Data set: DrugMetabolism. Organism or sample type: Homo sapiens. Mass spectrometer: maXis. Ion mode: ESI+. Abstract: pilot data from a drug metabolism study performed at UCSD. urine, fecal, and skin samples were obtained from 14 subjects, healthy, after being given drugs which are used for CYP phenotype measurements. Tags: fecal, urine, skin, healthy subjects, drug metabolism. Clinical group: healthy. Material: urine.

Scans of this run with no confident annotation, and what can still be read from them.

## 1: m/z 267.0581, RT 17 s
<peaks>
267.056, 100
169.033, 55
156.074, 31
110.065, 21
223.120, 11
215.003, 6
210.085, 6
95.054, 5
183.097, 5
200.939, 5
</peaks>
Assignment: Composition C9H12N2NaO6+; not identified further. This ion alone may not settle the call.

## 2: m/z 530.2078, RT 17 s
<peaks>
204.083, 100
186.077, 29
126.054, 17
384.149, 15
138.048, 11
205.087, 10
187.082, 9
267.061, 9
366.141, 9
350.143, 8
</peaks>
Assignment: Composition C20H36NO15+; not identified further. Some main peaks are unassigned, so the spectrum may be mixed.

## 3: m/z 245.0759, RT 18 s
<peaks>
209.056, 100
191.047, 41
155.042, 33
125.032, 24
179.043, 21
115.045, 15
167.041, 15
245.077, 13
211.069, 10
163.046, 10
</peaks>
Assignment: [M+H]+ of C9H12N2O6, probably Pseudouridine, O=c1[nH]cc(C2OC(CO)C(O)C2O)c(=O)[nH]1.
Structure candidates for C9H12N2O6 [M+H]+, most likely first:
- Pseudouridine, O=c1[nH]cc(C2OC(CO)C(O)C2O)c(=O)[nH]1: 0.85
- other: 0.15
Annotated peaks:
- 179.043 = C8H7N2O3+ loss of CH6O3
- 209.056 = C9H9N2O4+ loss of 2 H2O
- 245.077 = precursor

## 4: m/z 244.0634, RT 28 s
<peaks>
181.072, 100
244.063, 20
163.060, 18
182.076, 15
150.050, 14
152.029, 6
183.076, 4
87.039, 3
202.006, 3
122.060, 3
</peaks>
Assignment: Ranked ion formulas (unconfirmed): C10H14NO4S+ 0.36.

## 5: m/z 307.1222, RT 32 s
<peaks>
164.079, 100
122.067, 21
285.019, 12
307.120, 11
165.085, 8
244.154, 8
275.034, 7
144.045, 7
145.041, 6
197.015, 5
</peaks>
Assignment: Composition C14H19N4O2S+; not identified further. This scan alone may not settle the call. Some main peaks are unassigned, so the spectrum may be mixed.

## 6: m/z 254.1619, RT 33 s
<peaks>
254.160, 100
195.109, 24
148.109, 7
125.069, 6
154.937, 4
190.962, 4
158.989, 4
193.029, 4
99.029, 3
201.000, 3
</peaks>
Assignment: Composition C11H20N5O2+; not identified further. This scan alone may not settle the call.

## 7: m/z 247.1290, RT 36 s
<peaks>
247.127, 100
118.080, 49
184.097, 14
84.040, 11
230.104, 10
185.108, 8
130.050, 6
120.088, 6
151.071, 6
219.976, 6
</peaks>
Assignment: Composition C10H19N2O5+; not identified further. This scan alone may not settle the call.

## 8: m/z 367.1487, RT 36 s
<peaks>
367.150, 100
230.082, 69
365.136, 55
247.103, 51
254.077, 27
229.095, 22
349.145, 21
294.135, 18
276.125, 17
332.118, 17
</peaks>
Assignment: [M+H]+ of C17H22N2O7; a weak lead is Tryptophan 2-C-mannoside, NC(Cc1c(C2OC(CO)C(O)C(O)C2O)[nH]c2ccccc12)C(=O)O or something close to it.
Structure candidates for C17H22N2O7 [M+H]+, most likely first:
- Tryptophan 2-C-mannoside, NC(Cc1c(C2OC(CO)C(O)C(O)C2O)[nH]c2ccccc12)C(=O)O: 0.47
- other: 0.53
Annotated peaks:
- 229.095 = C13H13N2O2+
- 230.082 = C13H12NO3+
- 294.135 = C15H20NO5+ loss of C2H3NO2
- 367.150 = precursor

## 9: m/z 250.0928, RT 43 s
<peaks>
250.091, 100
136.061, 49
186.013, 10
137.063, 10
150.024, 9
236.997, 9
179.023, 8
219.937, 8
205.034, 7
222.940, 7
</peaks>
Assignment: Composition C10H12N5O3+; not identified further. This scan alone may not settle the call.

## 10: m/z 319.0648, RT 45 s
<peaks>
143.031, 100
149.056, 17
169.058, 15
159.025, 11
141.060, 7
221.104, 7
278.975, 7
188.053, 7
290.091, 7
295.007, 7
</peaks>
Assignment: Composition C12H15O10+; not identified further. This scan alone may not settle the call. Some main peaks are unassigned, so the spectrum may be mixed.

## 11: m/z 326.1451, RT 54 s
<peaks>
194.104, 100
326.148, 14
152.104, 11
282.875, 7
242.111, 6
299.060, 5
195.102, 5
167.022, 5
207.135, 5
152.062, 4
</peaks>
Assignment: [M+H]+ of C13H19N5O5; a weak lead is CCCNc1nc2c(ncn2C2OC(CO)C(O)C2O)c(=O)[nH]1 or something close to it.
Annotated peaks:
- 194.104 = C8H12N5O+
- 242.111 = C10H16N3O4+ loss of C3H4N2O
- 326.148 = precursor

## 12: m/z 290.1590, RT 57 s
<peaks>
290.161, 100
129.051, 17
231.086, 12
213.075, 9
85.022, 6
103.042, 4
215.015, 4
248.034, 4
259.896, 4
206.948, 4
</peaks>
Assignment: Tentative composition C13H24NO6+. This scan alone may not settle the call.

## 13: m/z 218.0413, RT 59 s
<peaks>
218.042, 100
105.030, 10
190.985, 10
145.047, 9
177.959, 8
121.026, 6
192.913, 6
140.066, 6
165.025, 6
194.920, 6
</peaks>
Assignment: Composition C9H9NNaO4+; not identified further. This ion alone may not settle the call.

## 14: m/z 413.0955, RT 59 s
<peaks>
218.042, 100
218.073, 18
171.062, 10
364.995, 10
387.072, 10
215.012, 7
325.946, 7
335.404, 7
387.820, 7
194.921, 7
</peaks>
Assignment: Ion C18H18N2NaO8+, likely [2M+Na]+ of C9H9NO4; structure open. This ion alone may not settle the call.
Annotated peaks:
- 171.062 = C6H12NaO4+

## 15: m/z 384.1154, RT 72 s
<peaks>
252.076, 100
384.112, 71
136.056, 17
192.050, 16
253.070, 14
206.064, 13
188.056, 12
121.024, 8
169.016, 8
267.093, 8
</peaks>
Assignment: [M+H]+ of C14H17N5O8; best candidate, uncertain: S-N6-succinyladenosine, O=C(O)CC(Nc1ncnc2c1ncn2C1OC(CO)C(O)C1O)C(=O)O.

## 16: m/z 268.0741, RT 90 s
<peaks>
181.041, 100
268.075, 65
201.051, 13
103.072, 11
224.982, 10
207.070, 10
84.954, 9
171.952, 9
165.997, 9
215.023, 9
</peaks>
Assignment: Tentative composition C11H14N3O3S+. This scan alone may not settle the call.
Structure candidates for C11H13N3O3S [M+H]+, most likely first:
- COc1ccc2nc(SCC(N)C(=O)O)[nH]c2c1: 0.29
- other: 0.71

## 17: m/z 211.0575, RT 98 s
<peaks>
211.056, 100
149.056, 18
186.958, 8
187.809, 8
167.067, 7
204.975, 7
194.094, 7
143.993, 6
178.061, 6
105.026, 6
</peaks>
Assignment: Composition C8H12NaO5+; not identified further. This ion alone may not settle the call.

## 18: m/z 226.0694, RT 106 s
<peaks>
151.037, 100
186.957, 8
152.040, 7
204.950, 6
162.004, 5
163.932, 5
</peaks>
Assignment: Composition C10H12NO5+; not identified further. This scan alone may not settle the call. Some main peaks are unassigned, so the spectrum may be mixed.

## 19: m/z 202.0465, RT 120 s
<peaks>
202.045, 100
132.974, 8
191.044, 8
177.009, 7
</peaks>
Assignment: Composition C9H9NNaO3+; not identified further. This ion alone may not settle the call.

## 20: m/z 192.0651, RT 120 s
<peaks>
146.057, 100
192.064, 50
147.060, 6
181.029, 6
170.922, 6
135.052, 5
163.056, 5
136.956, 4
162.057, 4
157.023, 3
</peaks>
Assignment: Composition C10H10NO3+; not identified further. This scan alone may not settle the call.

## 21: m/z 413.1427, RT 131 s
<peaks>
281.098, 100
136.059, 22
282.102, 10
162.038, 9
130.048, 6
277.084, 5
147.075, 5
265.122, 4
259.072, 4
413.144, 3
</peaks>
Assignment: [M+H]+ of C15H20N6O8; a weak lead is N6-Threonylcarbamoyladenosine, CC(O)C(NC(=O)Nc1ncnc2c1ncn2C1OC(CO)C(O)C1O)C(=O)O or something close to it. Likely class: Purine nucleosides.
Structure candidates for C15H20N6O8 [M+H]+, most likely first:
- N6-Threonylcarbamoyladenosine, CC(O)C(NC(=O)Nc1ncnc2c1ncn2C1OC(CO)C(O)C1O)C(=O)O: 0.34
- other: 0.66
Annotated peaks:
- 136.059 = C4H10NO4+
- 147.075 = C5H11N2O3+
- 162.038 = C5H8NO5+
- 265.122 = C7H17N6O5+
- 277.084 = C14H9N6O+
- 281.098 = C10H13N6O4+
- 413.144 = precursor

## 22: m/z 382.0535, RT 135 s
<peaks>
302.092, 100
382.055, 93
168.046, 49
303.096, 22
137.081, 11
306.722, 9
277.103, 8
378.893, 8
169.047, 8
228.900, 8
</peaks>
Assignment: Tentative composition C15H16N3O5S2+.
Structure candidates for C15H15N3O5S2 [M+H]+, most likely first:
- COc1ccnc(CSc2nc3c(OS(=O)(=O)O)cccc3[nH]2)c1C (in silico): 0.20
- other: 0.80
Annotated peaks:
- 168.046 = C8H10NOS+
- 302.092 = C15H16N3O2S+ loss of SO3
- 382.055 = precursor

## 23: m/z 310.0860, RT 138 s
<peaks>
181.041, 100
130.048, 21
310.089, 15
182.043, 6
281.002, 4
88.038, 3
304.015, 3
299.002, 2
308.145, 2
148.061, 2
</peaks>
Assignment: Mass differences fit C5H7NO3 to 181.041. Ranked ion formulas (unconfirmed): C13H16N3O4S+ 0.58. If right, neutral C13H15N3O4S, [M+H]+. If C13H16N3O4S+: fragments: 181.041 C8H9N2OS+, 130.048 C5H8NO3+.

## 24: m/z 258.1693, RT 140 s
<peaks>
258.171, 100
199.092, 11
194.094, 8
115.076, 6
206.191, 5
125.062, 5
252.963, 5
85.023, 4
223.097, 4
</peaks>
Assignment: Tentative composition C13H24NO4+. This scan alone may not settle the call.

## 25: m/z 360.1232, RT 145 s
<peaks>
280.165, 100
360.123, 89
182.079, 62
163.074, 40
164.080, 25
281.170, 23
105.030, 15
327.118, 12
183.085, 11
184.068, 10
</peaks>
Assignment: Mass differences fit SO3 to 280.165.

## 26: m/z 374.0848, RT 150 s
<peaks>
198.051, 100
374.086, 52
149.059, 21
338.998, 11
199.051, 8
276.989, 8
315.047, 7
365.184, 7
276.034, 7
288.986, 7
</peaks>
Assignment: Mass differences fit C6H8O6 to 198.051. Ranked ion formulas (unconfirmed): C16H16ClF3N3O2+ 0.09.

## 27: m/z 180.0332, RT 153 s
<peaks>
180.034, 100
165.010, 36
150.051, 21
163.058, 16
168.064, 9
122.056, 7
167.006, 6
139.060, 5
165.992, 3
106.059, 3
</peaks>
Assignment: Tentative composition C5H10NO4S+. Possibly formed in the source.

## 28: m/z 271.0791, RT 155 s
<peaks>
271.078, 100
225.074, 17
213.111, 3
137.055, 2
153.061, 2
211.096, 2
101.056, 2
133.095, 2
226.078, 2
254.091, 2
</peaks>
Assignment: Composition C10H16NaO7+; not identified further. This scan alone may not settle the call.

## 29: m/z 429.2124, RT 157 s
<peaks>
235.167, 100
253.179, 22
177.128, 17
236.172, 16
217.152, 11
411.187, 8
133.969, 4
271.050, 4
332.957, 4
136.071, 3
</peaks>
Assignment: Tentative composition C21H33O9+. This scan alone may not settle the call.
Annotated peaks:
- 177.128 = C12H17O+
- 235.167 = C15H23O2+
- 253.179 = C15H25O3+

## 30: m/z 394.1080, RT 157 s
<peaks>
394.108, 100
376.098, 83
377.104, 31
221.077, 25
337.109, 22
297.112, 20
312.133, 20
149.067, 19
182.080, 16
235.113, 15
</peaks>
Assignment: Tentative composition C17H20N3O6S+. This ion alone may not settle the call.
Annotated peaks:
- 182.080 = C9H12NO3+
- 221.077 = C7H13N2O6+
- 235.113 = C14H19OS+
- 312.133 = C17H18N3O3+ loss of H2O3S
- 376.098 = C17H18N3O5S+ loss of H2O
- 394.108 = precursor

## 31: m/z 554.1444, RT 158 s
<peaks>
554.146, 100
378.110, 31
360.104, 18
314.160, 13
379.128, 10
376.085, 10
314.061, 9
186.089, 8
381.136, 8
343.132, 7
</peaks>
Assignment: Ion C23H28N3O11S+, likely [M+H]+ of C23H27N3O11S; structure open. Likely class: Benzimidazoles. This scan alone may not settle the call.
Annotated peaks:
- 186.089 = C12H12NO+
- 378.110 = C17H20N3O5S+
- 554.146 = precursor

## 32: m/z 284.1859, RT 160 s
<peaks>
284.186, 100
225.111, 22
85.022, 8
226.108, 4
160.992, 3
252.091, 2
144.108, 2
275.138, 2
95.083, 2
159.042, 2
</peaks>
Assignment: Tentative composition C15H26NO4+. Likely class: Fatty Acyls. This scan alone may not settle the call.
Annotated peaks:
- 225.111 = C12H17O4+ loss of C3H9N
- 226.108 = C11H16NO4+ loss of C4H10
- 284.186 = precursor

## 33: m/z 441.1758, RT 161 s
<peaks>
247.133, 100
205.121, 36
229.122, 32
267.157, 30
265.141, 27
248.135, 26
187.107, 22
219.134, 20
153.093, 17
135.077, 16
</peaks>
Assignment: Ion C21H29O10+, likely [M+H]+ of C21H28O10; structure open. This scan alone may not settle the call.
Annotated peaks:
- 205.121 = C13H17O2+
- 229.122 = C15H17O2+
- 247.133 = C15H19O3+
- 265.141 = C15H21O4+
- 267.157 = C15H23O4+

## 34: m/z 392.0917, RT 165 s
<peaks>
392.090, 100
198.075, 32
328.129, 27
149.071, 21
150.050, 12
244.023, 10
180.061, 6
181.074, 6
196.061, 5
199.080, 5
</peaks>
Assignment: Ion C17H18N3O6S+, likely [M+H]+ of C17H17N3O6S; structure open. Likely class: Benzimidazoles.
Structure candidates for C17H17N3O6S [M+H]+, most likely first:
- COc1ccc2nc(S(=O)(=O)Cc3ncc(C(=O)O)c(OC)c3C)[nH]c2c1 (in silico): 0.17
- other: 0.83
Annotated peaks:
- 149.071 = C8H9N2O+
- 150.050 = C3H8N3O4+
- 180.061 = C4H10N3O5+
- 181.074 = C12H9N2+
- 198.075 = C9H12NO4+
- 328.129 = C17H18N3O4+ loss of O2S
- 392.090 = precursor
